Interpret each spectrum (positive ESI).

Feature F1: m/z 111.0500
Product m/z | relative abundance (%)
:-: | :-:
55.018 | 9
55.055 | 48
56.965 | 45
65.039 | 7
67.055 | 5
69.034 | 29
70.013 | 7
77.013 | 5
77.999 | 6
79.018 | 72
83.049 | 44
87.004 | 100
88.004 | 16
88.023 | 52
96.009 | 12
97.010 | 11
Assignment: Unknown. Eluted at 0.8 min.

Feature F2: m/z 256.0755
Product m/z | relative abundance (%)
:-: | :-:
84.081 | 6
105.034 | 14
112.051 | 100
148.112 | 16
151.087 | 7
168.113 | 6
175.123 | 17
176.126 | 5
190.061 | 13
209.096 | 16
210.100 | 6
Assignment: By mass alone: 168.113 C8H14N3O+, 148.112 C10H14N+, 112.051 C4H6N3O+, 84.081 C5H10N+. Tentative formulas, best first: C10H14N3O3S+, score 0.34. Eluted at 0.8 min.

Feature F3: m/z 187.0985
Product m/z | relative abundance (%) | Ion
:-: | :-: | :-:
55.055 | 6 | C4H7+
76.040 | 5 | 
81.070 | 6 | C6H9+
83.086 | 100 | C6H11+
84.089 | 10 | 
85.029 | 7 | C4H5O2+
86.097 | 6 | 
88.022 | 17 | 
95.086 | 9 | C7H11+ (loss of C2H4O4)
111.080 | 12 | C7H11O+ (loss of C2H4O3)
123.081 | 12 | C8H11O+ (loss of CH2O2 + H2O)
126.092 | 29 | 
127.095 | 25 | 
128.107 | 5 | 
131.049 | 12 | 
145.134 | 5 | 
151.076 | 6 | C9H11O2+ (loss of 2 H2O)
160.076 | 5 | 
170.060 | 12 | 
Assignment: C9H15O4+; most likely C9H14O4 as [M+H]+. No structure assigned. Eluted at 0.2 min.

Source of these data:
Source: Homo sapiens
Instrument: Q Exactive
Method: C18 positive ESI, Q Exactive
Material: urine
Clinical group: healthy
Extract: methanol
Title: Amerindians UrbanizationGradient
MassIVE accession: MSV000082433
